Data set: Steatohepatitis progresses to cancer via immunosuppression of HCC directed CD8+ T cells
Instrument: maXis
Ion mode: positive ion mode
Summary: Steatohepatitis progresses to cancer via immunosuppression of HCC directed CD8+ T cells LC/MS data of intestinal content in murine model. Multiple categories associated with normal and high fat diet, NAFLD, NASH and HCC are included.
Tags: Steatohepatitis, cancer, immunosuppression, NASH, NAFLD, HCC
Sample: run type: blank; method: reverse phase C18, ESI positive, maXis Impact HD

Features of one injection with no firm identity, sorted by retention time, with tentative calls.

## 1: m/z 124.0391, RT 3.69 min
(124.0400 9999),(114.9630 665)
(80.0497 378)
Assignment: Tentative composition C6H6NO2+. This scan alone may not settle the call.

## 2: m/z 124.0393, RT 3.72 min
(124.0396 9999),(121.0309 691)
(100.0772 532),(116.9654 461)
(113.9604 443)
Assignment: Composition C6H6NO2+; not identified further. This scan alone may not settle the call.

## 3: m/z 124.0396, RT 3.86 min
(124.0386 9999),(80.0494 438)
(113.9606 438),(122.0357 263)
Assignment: Tentative composition C6H6NO2+.

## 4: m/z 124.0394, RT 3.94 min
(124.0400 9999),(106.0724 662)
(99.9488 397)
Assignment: Tentative composition C6H6NO2+. This scan alone may not settle the call.

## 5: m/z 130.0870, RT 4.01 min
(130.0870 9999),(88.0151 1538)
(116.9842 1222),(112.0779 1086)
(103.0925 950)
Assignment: Tentative composition C6H12NO2+.

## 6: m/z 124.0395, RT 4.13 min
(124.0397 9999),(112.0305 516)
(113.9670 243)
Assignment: Composition C6H6NO2+; not identified further. This scan alone may not settle the call.

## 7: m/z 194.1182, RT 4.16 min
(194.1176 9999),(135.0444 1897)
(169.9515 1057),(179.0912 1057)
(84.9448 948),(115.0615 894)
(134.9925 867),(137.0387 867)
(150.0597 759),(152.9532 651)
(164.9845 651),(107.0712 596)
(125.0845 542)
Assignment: Composition C11H16NO2+; not identified further. This scan alone may not settle the call.

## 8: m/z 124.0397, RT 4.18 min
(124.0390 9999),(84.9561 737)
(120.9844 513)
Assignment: Composition C6H6NO2+; not identified further. This scan alone may not settle the call.

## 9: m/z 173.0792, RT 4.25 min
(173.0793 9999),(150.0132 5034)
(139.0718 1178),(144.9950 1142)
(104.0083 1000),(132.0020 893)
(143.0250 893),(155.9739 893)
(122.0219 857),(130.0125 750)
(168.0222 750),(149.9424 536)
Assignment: Tentative composition C6H14NaO4+. This spectrum alone may not be enough to confirm it.

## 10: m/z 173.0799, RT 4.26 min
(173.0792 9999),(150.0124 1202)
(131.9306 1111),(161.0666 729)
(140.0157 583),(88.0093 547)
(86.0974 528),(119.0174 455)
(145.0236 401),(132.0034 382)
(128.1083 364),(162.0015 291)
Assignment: Unknown.

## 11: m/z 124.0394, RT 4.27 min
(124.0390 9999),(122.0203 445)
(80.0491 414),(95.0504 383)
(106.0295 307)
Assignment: Ion C6H6NO2+, likely [M+H]+ of C6H5NO2; structure open.

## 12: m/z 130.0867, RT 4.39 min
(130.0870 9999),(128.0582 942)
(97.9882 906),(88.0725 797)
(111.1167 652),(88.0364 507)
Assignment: Tentative composition C6H12NO2+.

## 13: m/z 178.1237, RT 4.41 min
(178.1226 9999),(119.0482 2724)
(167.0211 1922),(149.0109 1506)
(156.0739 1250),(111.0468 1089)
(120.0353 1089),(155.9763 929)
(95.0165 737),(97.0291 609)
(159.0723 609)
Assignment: Composition C11H16NO+; not identified further. This scan alone may not settle the call.

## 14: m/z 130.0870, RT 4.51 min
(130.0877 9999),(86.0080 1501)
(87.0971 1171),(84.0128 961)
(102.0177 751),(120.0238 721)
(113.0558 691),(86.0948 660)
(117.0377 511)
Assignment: Tentative composition C6H12NO2+.

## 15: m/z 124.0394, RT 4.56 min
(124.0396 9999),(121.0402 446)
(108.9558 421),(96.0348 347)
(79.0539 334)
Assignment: Tentative composition C6H6NO2+. This scan alone may not settle the call.

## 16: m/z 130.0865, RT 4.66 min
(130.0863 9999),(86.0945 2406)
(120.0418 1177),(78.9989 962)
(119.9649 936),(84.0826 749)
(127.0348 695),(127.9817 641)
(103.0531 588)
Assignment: Composition C6H12NO2+; not identified further.

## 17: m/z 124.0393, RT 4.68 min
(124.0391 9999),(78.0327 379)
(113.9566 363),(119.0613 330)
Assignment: Ion C6H6NO2+, likely [M+H]+ of C6H5NO2; structure open.

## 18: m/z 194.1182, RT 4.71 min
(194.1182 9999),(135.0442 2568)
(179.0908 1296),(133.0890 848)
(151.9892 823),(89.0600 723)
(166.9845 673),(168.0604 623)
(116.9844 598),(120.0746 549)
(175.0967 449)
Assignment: Tentative composition C11H16NO2+.

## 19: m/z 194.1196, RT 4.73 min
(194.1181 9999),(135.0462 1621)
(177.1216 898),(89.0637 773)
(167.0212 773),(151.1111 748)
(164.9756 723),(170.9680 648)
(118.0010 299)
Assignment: Tentative composition C11H16NO2+. This scan alone may not settle the call.

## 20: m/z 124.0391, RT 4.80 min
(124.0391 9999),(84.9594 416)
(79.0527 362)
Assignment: Composition C6H6NO2+; not identified further. This scan alone may not settle the call.

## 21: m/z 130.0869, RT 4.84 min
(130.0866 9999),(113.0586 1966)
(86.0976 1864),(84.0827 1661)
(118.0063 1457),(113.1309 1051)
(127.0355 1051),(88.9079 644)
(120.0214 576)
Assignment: Tentative composition C6H12NO2+.

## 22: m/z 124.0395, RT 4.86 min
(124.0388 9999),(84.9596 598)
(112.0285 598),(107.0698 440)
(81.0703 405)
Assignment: Composition C6H6NO2+; not identified further. This scan alone may not settle the call.

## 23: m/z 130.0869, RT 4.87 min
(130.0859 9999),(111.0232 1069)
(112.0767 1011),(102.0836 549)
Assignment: Ion C6H12NO2+, likely [M+H]+ of C6H11NO2; structure open.

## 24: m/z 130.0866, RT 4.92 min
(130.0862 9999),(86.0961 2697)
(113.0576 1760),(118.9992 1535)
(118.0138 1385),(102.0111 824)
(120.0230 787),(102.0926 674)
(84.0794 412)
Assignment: Composition C6H12NO2+; not identified further.

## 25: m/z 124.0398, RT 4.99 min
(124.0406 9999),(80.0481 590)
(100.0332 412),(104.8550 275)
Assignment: Composition C6H6NO2+; not identified further. This scan alone may not settle the call.
